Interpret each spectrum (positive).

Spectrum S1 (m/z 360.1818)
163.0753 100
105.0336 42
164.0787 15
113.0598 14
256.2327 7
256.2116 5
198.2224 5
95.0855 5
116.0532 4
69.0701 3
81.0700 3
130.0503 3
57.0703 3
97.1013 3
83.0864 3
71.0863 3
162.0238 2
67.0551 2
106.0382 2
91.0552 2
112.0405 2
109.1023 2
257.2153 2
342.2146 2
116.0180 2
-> [M+NH4]+ of C20H22O5; best candidate, uncertain: Di(propylene glycol) dibenzoate, CC(COCC(C)OC(=O)c1ccccc1)OC(=O)c1ccccc1. RT 5.4 min.
Chance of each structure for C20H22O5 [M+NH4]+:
  Di(propylene glycol) dibenzoate, CC(COCC(C)OC(=O)c1ccccc1)OC(=O)c1ccccc1 (0.60)
  2-(2-benzoyloxypropoxy)propyl benzoate, CC(COC(=O)c1ccccc1)OCC(C)OC(=O)c1ccccc1 (0.14)
  2-(1-benzoyloxypropan-2-yloxy)propyl benzoate, CC(COC(=O)c1ccccc1)OC(C)COC(=O)c1ccccc1 (0.06)
  3-(3-benzoyloxypropoxy)propyl benzoate, O=C(OCCCOCCCOC(=O)c1ccccc1)c1ccccc1 (0.04)
  something else (0.16)
Peak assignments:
  m/z 163.0753 C10H11O2+
  m/z 113.0598 C6H9O2+
  m/z 105.0336 C7H5O+
  m/z 95.0855 C7H11+

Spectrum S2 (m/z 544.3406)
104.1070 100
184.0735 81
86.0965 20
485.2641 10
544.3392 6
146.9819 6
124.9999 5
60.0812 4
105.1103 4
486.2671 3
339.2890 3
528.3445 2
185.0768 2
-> Tentatively the lipid LPC 20:4 (C28H50NO7P, [M+H]+). RT 5.3 min.
Peak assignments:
  m/z 544.3392 C28H51NO7P+ (precursor)
  m/z 485.2641 C25H42O7P+ (C3H9N lost)
  m/z 184.0735 C5H15NO4P+
  m/z 124.9999 C2H6O4P+
  m/z 104.1070 C5H14NO+
  m/z 86.0965 C5H12N+
  m/z 60.0812 C3H10N+

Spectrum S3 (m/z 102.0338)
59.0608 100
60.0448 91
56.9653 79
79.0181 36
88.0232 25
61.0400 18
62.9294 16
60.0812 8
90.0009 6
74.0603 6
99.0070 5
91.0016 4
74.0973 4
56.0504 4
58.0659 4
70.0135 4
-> No formula scored well. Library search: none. RT 5.4 min.

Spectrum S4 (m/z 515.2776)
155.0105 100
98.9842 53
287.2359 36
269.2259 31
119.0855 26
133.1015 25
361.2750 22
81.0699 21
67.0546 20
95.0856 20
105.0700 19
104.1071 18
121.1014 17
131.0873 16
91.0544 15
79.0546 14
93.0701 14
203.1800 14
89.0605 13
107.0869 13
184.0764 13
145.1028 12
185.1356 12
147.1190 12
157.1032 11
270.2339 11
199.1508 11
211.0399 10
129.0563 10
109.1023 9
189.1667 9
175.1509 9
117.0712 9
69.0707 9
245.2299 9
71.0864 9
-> Ion formula probably C26H44O8P+. RT 5.3 min.
Peak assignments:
  m/z 361.2750 C23H37O3+
  m/z 287.2359 C20H31O+
  m/z 270.2339 C20H30+•
  m/z 269.2259 C20H29+
  m/z 211.0399 C13H7O3+
  m/z 203.1800 C15H23+
  m/z 155.0105 C3H8O5P+
  m/z 133.1015 C10H13+
  m/z 121.1014 C9H13+
  m/z 119.0855 C9H11+
  m/z 109.1023 C8H13+
  m/z 105.0700 C8H9+
  m/z 98.9842 H4O4P+
  m/z 95.0856 C7H11+
  m/z 93.0701 C7H9+
  m/z 91.0544 C7H7+
  m/z 89.0605 C4H9O2+
  m/z 81.0699 C6H9+
  m/z 79.0546 C6H7+
  m/z 71.0864 C5H11+
  m/z 69.0707 C5H9+
  m/z 67.0546 C5H7+

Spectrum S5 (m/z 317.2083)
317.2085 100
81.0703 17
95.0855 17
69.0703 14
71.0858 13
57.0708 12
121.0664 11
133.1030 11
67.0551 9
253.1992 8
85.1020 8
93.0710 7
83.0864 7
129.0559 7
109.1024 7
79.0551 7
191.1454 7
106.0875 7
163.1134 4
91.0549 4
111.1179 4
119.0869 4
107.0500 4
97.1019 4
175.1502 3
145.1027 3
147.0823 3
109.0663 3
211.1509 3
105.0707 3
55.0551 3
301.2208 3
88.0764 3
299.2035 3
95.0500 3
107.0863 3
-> Ion C18H30NaO3+, likely [M+Na]+ of C18H30O3; structure open. RT 5.4 min.
Peak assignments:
  m/z 317.2085 C18H30NaO3+ (precursor)
  m/z 111.1179 C8H15+
  m/z 109.1024 C8H13+
  m/z 107.0863 C8H11+
  m/z 107.0500 C7H7O+
  m/z 105.0707 C8H9+
  m/z 97.1019 C7H13+
  m/z 95.0855 C7H11+
  m/z 95.0500 C6H7O+
  m/z 93.0710 C7H9+
  m/z 91.0549 C7H7+
  m/z 85.1020 C6H13+
  m/z 83.0864 C6H11+
  m/z 81.0703 C6H9+
  m/z 79.0551 C6H7+
  m/z 71.0858 C5H11+
  m/z 69.0703 C5H9+
  m/z 67.0551 C5H7+
  m/z 57.0708 C4H9+
  m/z 55.0551 C4H7+

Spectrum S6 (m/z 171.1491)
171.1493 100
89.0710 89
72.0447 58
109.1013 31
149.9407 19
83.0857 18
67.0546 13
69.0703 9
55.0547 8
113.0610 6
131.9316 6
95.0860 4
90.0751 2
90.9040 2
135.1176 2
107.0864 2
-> Ion C9H19N2O+, likely [M+H]+ of C9H18N2O; structure open. RT 5.4 min.
Chance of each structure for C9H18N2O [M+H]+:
  3-Cyclohexyl-1,1-dimethylurea, CN(C)C(=O)NC1CCCCC1 (0.23)
  2-amino-N-cyclohexylpropanamide, CC(N)C(=O)NC1CCCCC1 (0.07)
  something else (0.70)
Peak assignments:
  m/z 171.1493 C9H19N2O+ (precursor)
  m/z 109.1013 C8H13+ (CH6N2O lost)
  m/z 89.0710 C3H9N2O+ (C6H10 lost)
  m/z 83.0857 C6H11+ (C3H8N2O lost)
  m/z 72.0447 C3H6NO+ (C6H13N lost)
  m/z 69.0703 C5H9+
  m/z 67.0546 C5H7+
  m/z 55.0547 C4H7+

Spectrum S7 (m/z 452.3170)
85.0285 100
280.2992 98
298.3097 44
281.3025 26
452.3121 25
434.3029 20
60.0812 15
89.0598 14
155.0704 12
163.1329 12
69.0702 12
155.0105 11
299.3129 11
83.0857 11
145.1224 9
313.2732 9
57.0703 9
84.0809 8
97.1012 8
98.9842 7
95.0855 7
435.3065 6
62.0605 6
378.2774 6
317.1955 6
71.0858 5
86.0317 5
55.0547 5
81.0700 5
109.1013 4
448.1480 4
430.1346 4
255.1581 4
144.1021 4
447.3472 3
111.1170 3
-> Tentatively the lipid LPE O-17:1 (C22H46NO6P, [M+H]+). RT 5.3 min.
Peak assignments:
  m/z 452.3121 C22H47NO6P+ (precursor)
  m/z 434.3029 C22H45NO5P+ (H2O lost)
  m/z 378.2774 C19H41NO4P+ (C3H6O2 lost)
  m/z 313.2732 C19H37O3+
  m/z 298.3097 C19H40NO+
  m/z 280.2992 C19H38N+
  m/z 163.1329 C8H19O3+
  m/z 155.0704 C8H11O3+
  m/z 155.0105 C3H8O5P+
  m/z 145.1224 C8H17O2+
  m/z 109.1013 C8H13+
  m/z 98.9842 H4O4P+
  m/z 97.1012 C7H13+
  m/z 95.0855 C7H11+
  m/z 85.0285 C4H5O2+
  m/z 84.0809 C5H10N+
  m/z 83.0857 C6H11+
  m/z 81.0700 C6H9+
  m/z 71.0858 C5H11+
  m/z 69.0702 C5H9+
  m/z 62.0605 C2H8NO+
  m/z 60.0812 C3H10N+
  m/z 57.0703 C4H9+
  m/z 55.0547 C4H7+

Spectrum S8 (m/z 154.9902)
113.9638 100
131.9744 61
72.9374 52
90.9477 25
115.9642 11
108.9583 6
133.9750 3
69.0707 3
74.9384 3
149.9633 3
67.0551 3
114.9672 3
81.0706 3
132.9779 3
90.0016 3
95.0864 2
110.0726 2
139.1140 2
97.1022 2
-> Likely inorganic or metal-containing ion. RT 5.4 min.

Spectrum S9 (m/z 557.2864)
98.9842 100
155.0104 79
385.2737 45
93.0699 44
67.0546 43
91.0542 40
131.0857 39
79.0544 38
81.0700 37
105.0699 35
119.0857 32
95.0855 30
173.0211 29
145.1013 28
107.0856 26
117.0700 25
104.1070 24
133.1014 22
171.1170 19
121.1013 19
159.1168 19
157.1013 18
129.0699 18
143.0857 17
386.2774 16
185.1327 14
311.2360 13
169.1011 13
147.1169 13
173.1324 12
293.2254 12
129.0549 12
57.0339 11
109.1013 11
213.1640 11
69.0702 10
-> Tentatively the lipid LPG 22:6 (C28H45O9P, [M+H]+). RT 5.3 min.
Peak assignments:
  m/z 213.1640 C16H21+
  m/z 185.1327 C14H17+
  m/z 173.1324 C13H17+
  m/z 173.0211 C3H10O6P+
  m/z 171.1170 C13H15+
  m/z 169.1011 C13H13+
  m/z 159.1168 C12H15+
  m/z 157.1013 C12H13+
  m/z 155.0104 C3H8O5P+
  m/z 147.1169 C11H15+
  m/z 145.1013 C11H13+
  m/z 143.0857 C11H11+
  m/z 133.1014 C10H13+
  m/z 131.0857 C10H11+
  m/z 129.0699 C10H9+
  m/z 129.0549 C6H9O3+
  m/z 121.1013 C9H13+
  m/z 119.0857 C9H11+
  m/z 117.0700 C9H9+
  m/z 109.1013 C8H13+
  m/z 107.0856 C8H11+
  m/z 105.0699 C8H9+
  m/z 98.9842 H4O4P+
  m/z 95.0855 C7H11+
  m/z 93.0699 C7H9+
  m/z 91.0542 C7H7+
  m/z 81.0700 C6H9+
  m/z 79.0544 C6H7+
  m/z 69.0702 C5H9+
  m/z 67.0546 C5H7+
  m/z 57.0339 C3H5O+

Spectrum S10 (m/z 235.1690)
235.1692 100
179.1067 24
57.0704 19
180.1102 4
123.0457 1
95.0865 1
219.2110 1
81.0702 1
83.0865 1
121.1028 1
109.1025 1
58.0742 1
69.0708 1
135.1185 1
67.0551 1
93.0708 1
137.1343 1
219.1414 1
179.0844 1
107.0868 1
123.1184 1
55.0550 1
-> [M+H]+ of C15H22O2, probably 3,5-Ditert-butyl-4-hydroxybenzaldehyde, CC(C)(C)c1cc(C=O)cc(C(C)(C)C)c1O. RT 5.3 min.
Chance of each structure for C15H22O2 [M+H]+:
  3,5-Ditert-butyl-4-hydroxybenzaldehyde, CC(C)(C)c1cc(C=O)cc(C(C)(C)C)c1O (0.86)
  3,5-Di-tert-butylsalicylaldehyde, CC(C)(C)c1cc(C=O)c(O)c(C(C)(C)C)c1 (0.06)
  something else (0.08)
Peak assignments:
  m/z 235.1692 C15H23O2+ (precursor)
  m/z 179.1067 C11H15O2+ (piece *c1cc(C=O)cc(C(C)(C)C)c1O)
  m/z 95.0865 C7H11+
  m/z 81.0702 C6H9+
  m/z 57.0704 C4H9+ (piece *C(C)(C)C)

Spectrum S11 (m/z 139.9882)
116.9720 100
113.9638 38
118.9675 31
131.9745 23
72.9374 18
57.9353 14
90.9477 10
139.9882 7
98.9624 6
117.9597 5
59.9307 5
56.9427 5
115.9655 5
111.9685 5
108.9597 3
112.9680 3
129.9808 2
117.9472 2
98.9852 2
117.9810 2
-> Likely inorganic or metal-containing ion. RT 5.3 min.

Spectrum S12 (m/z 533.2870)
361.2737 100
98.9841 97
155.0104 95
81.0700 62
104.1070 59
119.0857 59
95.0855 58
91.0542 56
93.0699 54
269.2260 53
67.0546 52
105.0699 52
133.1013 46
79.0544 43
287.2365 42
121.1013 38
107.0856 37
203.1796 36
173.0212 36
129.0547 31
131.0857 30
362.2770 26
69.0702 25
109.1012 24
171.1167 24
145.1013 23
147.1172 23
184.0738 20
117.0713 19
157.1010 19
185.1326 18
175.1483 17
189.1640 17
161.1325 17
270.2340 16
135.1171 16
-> Tentatively the lipid LPG 20:4 (C26H45O9P, [M+H]+). RT 5.3 min.
Peak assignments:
  m/z 361.2737 C23H37O3+
  m/z 287.2365 C20H31O+
  m/z 270.2340 C20H30+•
  m/z 269.2260 C20H29+
  m/z 203.1796 C15H23+
  m/z 189.1640 C14H21+
  m/z 185.1326 C14H17+
  m/z 184.0738 C9H12O4+•
  m/z 175.1483 C13H19+
  m/z 173.0212 C3H10O6P+
  m/z 171.1167 C13H15+
  m/z 161.1325 C12H17+
  m/z 157.1010 C12H13+
  m/z 155.0104 C3H8O5P+
  m/z 147.1172 C11H15+
  m/z 145.1013 C11H13+
  m/z 135.1171 C10H15+
  m/z 133.1013 C10H13+
  m/z 131.0857 C10H11+
  m/z 129.0547 C6H9O3+
  m/z 121.1013 C9H13+
  m/z 119.0857 C9H11+
  m/z 109.1012 C8H13+
  m/z 107.0856 C8H11+
  m/z 105.0699 C8H9+
  m/z 98.9841 H4O4P+
  m/z 95.0855 C7H11+
  m/z 93.0699 C7H9+
  m/z 91.0542 C7H7+
  m/z 81.0700 C6H9+
  m/z 79.0544 C6H7+
  m/z 69.0702 C5H9+
  m/z 67.0546 C5H7+

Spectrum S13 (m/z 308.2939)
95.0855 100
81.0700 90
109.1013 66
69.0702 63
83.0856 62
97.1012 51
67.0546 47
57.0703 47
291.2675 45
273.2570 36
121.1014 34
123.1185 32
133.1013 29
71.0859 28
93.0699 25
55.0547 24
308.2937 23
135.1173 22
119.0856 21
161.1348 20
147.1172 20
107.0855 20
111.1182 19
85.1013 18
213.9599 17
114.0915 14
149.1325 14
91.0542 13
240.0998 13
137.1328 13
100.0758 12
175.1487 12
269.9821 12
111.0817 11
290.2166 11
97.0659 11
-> Tentatively the lipid FA 20:2 amide (C20H37NO, [M+H]+). RT 5.4 min.
Peak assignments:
  m/z 308.2937 C20H38NO+ (precursor)
  m/z 291.2675 C20H35O+ (NH3 lost)
  m/z 273.2570 C20H33+ (H2O + NH3 lost)
  m/z 149.1325 C11H17+
  m/z 147.1172 C11H15+
  m/z 137.1328 C10H17+
  m/z 135.1173 C10H15+
  m/z 133.1013 C10H13+
  m/z 121.1014 C9H13+
  m/z 119.0856 C9H11+
  m/z 114.0915 C6H12NO+
  m/z 111.0817 C7H11O+
  m/z 109.1013 C8H13+
  m/z 107.0855 C8H11+
  m/z 100.0758 C5H10NO+
  m/z 97.1012 C7H13+
  m/z 97.0659 C6H9O+
  m/z 95.0855 C7H11+
  m/z 93.0699 C7H9+
  m/z 91.0542 C7H7+
  m/z 85.1013 C6H13+
  m/z 83.0856 C6H11+
  m/z 81.0700 C6H9+
  m/z 71.0859 C5H11+
  m/z 69.0702 C5H9+
  m/z 67.0546 C5H7+
  m/z 57.0703 C4H9+
  m/z 55.0547 C4H7+

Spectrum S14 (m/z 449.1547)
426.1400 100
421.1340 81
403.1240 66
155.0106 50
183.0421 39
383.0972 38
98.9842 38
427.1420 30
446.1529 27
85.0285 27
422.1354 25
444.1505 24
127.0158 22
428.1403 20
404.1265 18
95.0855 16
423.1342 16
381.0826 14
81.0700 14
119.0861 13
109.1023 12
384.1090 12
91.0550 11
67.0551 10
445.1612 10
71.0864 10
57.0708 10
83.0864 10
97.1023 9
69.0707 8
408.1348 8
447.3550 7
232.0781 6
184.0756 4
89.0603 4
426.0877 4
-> Small ions: 119.0861 C9H11+, 109.1023 C8H13+, 97.1023 C7H13+, 95.0855 C7H11+, 91.0550 C7H7+, 85.0285 C4H5O2+, 83.0864 C6H11+, 81.0700 C6H9+, 71.0864 C5H11+, 69.0707 C5H9+, 67.0551 C5H7+, 57.0708 C4H9+. No formula scored well. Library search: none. RT 5.3 min.

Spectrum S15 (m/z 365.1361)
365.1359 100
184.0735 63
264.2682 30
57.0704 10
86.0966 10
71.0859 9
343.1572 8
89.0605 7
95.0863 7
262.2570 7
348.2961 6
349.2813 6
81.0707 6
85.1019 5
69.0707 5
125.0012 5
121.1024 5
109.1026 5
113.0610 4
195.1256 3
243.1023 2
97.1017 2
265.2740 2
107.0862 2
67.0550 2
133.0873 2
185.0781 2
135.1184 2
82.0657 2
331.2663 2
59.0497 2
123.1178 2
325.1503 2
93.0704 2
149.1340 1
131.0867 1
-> Small ions: 121.1024 C9H13+, 113.0610 C6H9O2+, 95.0863 C7H11+, 89.0605 C4H9O2+, 86.0966 C5H12N+, 85.1019 C6H13+, 81.0707 C6H9+, 71.0859 C5H11+, 69.0707 C5H9+, 57.0704 C4H9+. No formula scored well. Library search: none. RT 5.4 min.

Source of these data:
Organism: Mus musculus
Instrument: Q-Exactive
Preparation in this study: Small molecules extracted from frozen mesenteric lymph nodes; analysed on a Q-Exactive mass spectrometer.
Material: mesenteric lymph node
Medium: high-fat diet
Genotype: LDLR knockout
Data set: Mouse Mesenteric Lymph Node Metabolites
Repository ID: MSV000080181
